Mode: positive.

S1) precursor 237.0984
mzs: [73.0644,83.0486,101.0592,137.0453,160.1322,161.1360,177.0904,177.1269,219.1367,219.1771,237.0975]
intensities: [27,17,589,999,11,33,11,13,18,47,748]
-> Likely Didanosine, O=c1nc[nH]c2c1ncn2C1CCC(CO)O1 (C10H12N4O3, [M+H]+). Likely class: Purine nucleosides. Elutes at 1.2 min.
Chance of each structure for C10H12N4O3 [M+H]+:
  Didanosine, O=c1nc[nH]c2c1ncn2C1CCC(CO)O1: 71%
  CC1OC(n2ncc3c(=O)[nH]cnc32)CC1O: 5%
  O=c1[nH]ncc2c1ncn2C1CCC(CO)O1: 3%
  other: 21%
Peak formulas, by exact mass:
  m/z 101.0592 C5H9O2+ loss of C5H4N4O
  m/z 137.0453 C5H5N4O+ loss of C5H8O2
  m/z 237.0975 C10H13N4O3+ (precursor)

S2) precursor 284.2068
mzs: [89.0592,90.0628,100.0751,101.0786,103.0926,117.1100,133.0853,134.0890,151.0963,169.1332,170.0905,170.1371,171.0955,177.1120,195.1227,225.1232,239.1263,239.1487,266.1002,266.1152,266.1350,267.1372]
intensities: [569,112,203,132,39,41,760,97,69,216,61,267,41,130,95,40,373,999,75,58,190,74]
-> Composition C12H30NO6+; not identified further. Likely class: Organooxygen compounds. A better scan would help confirm this. Elutes at 1.3 min.
Peak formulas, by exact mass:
  m/z 89.0592 C4H9O2+ loss of C8H21NO4
  m/z 133.0853 C6H13O3+ loss of C6H17NO3
  m/z 151.0963 C6H15O4+ loss of C6H15NO2
  m/z 195.1227 C8H19O5+ loss of C4H11NO
  m/z 239.1487 C10H23O6+ loss of C2H7N

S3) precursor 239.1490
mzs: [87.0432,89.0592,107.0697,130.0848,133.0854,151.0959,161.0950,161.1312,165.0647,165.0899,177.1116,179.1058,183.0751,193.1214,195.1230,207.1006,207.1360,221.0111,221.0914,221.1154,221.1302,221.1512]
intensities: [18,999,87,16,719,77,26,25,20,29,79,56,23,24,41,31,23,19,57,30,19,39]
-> [M+H]+ of C10H22O6; best candidate, uncertain: pentaethylene glycol, OCCOCCOCCOCCOCCO. Likely class: Organooxygen compounds. Elutes at 1.3 min.
Chance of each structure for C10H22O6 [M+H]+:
  pentaethylene glycol, OCCOCCOCCOCCOCCO: 60%
  other: 40%
Peak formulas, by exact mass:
  m/z 89.0592 C4H9O2+ loss of C6H14O4
  m/z 107.0697 C4H11O3+ loss of C6H12O3
  m/z 133.0854 C6H13O3+ loss of C4H10O3
  m/z 151.0959 C6H15O4+ loss of C4H8O2
  m/z 177.1116 C8H17O4+ loss of C2H6O2

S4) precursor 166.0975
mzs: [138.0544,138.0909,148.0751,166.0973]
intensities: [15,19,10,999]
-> Composition C8H12N3O+; not identified further. A better scan would help confirm this. Elutes at 1.4 min.

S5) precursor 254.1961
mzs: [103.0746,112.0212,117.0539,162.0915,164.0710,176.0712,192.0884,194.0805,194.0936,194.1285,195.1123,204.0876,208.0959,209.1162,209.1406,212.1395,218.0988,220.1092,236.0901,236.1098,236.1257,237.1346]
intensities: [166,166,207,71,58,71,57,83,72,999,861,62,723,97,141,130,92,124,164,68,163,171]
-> Best ion formula, uncertain: C11H28NO5+. A better scan would help confirm this. Elutes at 1.4 min.

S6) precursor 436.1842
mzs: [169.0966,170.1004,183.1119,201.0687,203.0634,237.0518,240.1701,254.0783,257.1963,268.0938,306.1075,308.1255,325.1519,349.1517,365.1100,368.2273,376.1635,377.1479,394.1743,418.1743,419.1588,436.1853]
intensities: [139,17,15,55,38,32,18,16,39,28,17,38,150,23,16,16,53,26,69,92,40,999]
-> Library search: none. Formula: undetermined. Fragments with one fitting formula: 169.0966 C8H13N2O2+. Elutes at 1.5 min.

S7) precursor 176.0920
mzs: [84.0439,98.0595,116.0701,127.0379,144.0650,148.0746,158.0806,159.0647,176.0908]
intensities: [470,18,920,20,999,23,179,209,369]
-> [M+H]+ of C7H13NO4; best candidate, uncertain: dimethyl 2-aminopentanedioate, COC(=O)CCC(N)C(=O)OC. Likely class: Carboxylic acids and derivatives. Elutes at 1.5 min.
Chance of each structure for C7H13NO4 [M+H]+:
  dimethyl 2-aminopentanedioate, COC(=O)CCC(N)C(=O)OC: 70%
  other: 30%
Peak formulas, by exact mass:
  m/z 84.0439 C4H6NO+ loss of C3H8O3
  m/z 116.0701 C5H10NO2+ loss of C2H4O2
  m/z 144.0650 C6H10NO3+ loss of CH4O
  m/z 158.0806 C7H12NO3+ loss of H2O
  m/z 159.0647 C7H11O4+ loss of NH3
  m/z 176.0908 C7H14NO4+ (precursor)

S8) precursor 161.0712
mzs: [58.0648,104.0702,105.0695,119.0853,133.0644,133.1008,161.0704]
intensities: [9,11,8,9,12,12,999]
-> Best ion formula, uncertain: C9H9N2O+. This spectrum alone may not be enough to confirm it. Elutes at 1.5 min.

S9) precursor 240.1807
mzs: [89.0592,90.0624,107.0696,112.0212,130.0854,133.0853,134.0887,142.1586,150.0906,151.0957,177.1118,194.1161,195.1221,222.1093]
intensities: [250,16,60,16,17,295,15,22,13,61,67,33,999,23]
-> Likely 3,6,9,12-Tetraoxatetradecan-1-ol, CCOCCOCCOCCOCCO (C10H22O5, [M+NH4]+). Elutes at 1.5 min.
Chance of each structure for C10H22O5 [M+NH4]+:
  3,6,9,12-Tetraoxatetradecan-1-ol, CCOCCOCCOCCOCCO: 73%
  other: 27%
Peak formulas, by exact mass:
  m/z 89.0592 C4H9O2+ loss of C6H17NO3
  m/z 107.0696 C4H11O3+ loss of C6H15NO2
  m/z 151.0957 C6H15O4+ loss of C4H11NO
  m/z 177.1118 C8H17O4+ loss of C2H9NO
  m/z 195.1221 C8H19O5+ loss of C2H7N

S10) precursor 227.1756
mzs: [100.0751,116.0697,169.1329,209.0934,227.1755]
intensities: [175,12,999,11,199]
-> Likely formula C12H22N2O2 ([M+H]+, ion C12H23N2O2+). Elutes at 1.5 min.
Peak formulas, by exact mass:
  m/z 100.0751 C5H10NO+ loss of C7H13NO
  m/z 169.1329 C9H17N2O+ loss of C3H6O
  m/z 227.1755 C12H23N2O2+ (precursor)

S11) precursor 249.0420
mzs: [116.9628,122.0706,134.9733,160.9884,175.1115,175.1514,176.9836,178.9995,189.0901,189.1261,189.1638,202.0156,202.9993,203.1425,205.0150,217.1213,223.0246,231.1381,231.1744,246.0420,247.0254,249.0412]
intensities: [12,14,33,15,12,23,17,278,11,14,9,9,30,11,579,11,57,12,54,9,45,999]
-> Reads as iron adduct ion (FeC8H17O5+). Elutes at 1.6 min.

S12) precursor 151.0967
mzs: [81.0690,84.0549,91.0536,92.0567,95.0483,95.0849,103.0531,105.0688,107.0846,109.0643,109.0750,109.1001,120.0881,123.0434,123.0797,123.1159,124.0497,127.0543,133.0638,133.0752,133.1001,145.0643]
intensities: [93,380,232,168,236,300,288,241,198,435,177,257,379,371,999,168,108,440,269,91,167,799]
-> Likely formula C6H14O4 ([M+H]+, ion C6H15O4+). Elutes at 1.6 min.

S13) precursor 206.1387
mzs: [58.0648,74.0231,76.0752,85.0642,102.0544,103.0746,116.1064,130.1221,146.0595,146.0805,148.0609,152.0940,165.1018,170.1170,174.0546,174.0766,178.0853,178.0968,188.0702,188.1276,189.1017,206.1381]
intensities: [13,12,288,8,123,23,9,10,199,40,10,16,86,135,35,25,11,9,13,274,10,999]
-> Likely Dexpanthenol, CC(C)(CO)C(O)C(=O)NCCCO (C9H19NO4, [M+H]+). Likely class: Fatty Acyls. Elutes at 1.6 min.
Chance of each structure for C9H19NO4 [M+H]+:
  Dexpanthenol, CC(C)(CO)C(O)C(=O)NCCCO: 79%
  other: 21%
Peak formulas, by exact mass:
  m/z 58.0648 C3H8N+ loss of C6H12O4
  m/z 74.0231 C2H4NO2+ loss of C7H16O2
  m/z 76.0752 C3H10NO+ loss of C6H10O3
  m/z 102.0544 C4H8NO2+ loss of C5H12O2
  m/z 103.0746 C5H11O2+ loss of C4H9NO2
  m/z 146.0805 C6H12NO3+ loss of C3H8O
  m/z 170.1170 C9H16NO2+ loss of 2 H2O
  m/z 188.1276 C9H18NO3+ loss of H2O
  m/z 206.1381 C9H20NO4+ (precursor)

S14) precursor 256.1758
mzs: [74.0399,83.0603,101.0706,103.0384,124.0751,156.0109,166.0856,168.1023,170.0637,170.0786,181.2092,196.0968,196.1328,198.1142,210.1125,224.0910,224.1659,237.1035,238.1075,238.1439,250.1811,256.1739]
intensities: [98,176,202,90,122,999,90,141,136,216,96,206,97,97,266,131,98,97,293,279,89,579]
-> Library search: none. Formula: undetermined. Fragments with one fitting formula: 101.0706 C4H9N2O+, 83.0603 C4H7N2+. Elutes at 1.8 min.

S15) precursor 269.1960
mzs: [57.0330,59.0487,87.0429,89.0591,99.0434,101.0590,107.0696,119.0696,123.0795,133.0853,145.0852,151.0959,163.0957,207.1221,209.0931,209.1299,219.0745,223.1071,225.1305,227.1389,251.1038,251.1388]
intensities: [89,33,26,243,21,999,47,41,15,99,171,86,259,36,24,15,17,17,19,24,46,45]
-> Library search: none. Formula: undetermined. Fragments with one fitting formula: 151.0959 C6H15O4+, 57.0330 C3H5O+. Elutes at 1.8 min.

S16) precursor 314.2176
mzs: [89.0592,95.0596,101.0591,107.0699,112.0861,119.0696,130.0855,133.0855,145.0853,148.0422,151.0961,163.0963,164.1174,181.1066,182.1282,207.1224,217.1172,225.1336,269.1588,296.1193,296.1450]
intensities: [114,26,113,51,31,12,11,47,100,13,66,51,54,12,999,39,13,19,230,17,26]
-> Best ion formula, uncertain: C13H32NO7+. A better scan would help confirm this. Some main peaks are unassigned, so the spectrum may be mixed. Elutes at 1.9 min.

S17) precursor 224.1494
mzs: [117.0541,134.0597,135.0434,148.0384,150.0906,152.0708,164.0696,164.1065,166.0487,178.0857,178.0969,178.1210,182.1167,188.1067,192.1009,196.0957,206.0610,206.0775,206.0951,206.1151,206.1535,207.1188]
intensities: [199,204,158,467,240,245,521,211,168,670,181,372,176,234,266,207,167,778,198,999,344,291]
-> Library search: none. Formula: undetermined. Fragments with one fitting formula: 150.0906 C9H12NO+. Elutes at 1.9 min.

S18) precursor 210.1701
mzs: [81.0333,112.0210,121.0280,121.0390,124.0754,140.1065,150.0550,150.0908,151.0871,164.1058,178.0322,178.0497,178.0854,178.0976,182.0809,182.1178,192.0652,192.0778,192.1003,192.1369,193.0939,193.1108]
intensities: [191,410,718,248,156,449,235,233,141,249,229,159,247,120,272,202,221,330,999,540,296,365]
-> Best ion formula, uncertain: C9H24NO4+. This ion alone may not settle the call. Elutes at 1.9 min.

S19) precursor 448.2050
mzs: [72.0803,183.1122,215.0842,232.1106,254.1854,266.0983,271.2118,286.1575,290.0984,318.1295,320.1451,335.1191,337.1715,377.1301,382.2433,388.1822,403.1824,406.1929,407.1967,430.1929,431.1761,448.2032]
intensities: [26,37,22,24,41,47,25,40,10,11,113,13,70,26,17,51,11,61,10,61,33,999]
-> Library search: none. Tentative formulas, best first: C26H30N3O2S+ 0.77. Top candidate: [M+H]+ of C26H29N3O2S. If C26H30N3O2S+: fragment formulas: 431.1761 C26H27N2O2S+, 430.1929 C26H28N3OS+, 406.1929 C24H28N3OS+, 403.1824 C25H27N2OS+, 388.1822 C24H26N3S+, 377.1301 C22H21N2O2S+, 337.1715 C21H25N2S+, 335.1191 C20H19N2OS+, 320.1451 C21H22NS+, 318.1295 C21H20NS+, 290.0984 C19H16NS+, 266.0983 C17H16NS+, 183.1122 C9H15N2O2+, 72.0803 C4H10N+. Losses from the precursor: NH3 to 431.1761, H2O to 430.1929, C2H2O to 406.1929, C2H4O2 to 388.1822. Elutes at 2.0 min.

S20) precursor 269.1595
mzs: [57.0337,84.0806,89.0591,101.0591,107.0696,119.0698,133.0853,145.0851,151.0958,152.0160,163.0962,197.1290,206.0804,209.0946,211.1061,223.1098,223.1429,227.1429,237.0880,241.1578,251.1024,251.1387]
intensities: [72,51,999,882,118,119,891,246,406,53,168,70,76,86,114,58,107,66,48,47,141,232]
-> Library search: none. Tentative formulas, best first: C11H25O7+ 0.75. Top candidate: [M+H]+ of C11H24O7. If C11H25O7+: peaks explained: 163.0962 C7H15O4+, 151.0958 C6H15O4+, 145.0851 C7H13O3+, 133.0853 C6H13O3+, 119.0698 C5H11O3+, 107.0696 C4H11O3+, 101.0591 C5H9O2+, 89.0591 C4H9O2+, 57.0337 C3H5O+. Elutes at 2.1 min.

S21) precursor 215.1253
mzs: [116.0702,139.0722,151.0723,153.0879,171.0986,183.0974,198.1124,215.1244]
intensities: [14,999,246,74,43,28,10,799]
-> Tentatively 2-N,4-N-bis(methoxymethyl)-1,3,5-triazine-2,4,6-triamine, COCNc1nc(N)nc(NCOC)n1 or a related isomer (C7H14N6O2, [M+H]+). Elutes at 2.1 min.
Chance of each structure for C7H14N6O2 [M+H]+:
  2-N,2-N-bis(methoxymethyl)-1,3,5-triazine-2,4,6-triamine, COCN(COC)c1nc(N)nc(N)n1: 30%
  2-N,4-N-bis(methoxymethyl)-1,3,5-triazine-2,4,6-triamine, COCNc1nc(N)nc(NCOC)n1: 30%
  other: 40%

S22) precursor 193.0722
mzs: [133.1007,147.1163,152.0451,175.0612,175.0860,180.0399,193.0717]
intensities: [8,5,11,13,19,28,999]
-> Best ion formula, uncertain: C8H9N4O2+. This spectrum alone may not be enough to confirm it. Elutes at 2.2 min.

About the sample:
Source given for the study: environmental samples
MS platform: LTQ Orbitrap Elite
Material: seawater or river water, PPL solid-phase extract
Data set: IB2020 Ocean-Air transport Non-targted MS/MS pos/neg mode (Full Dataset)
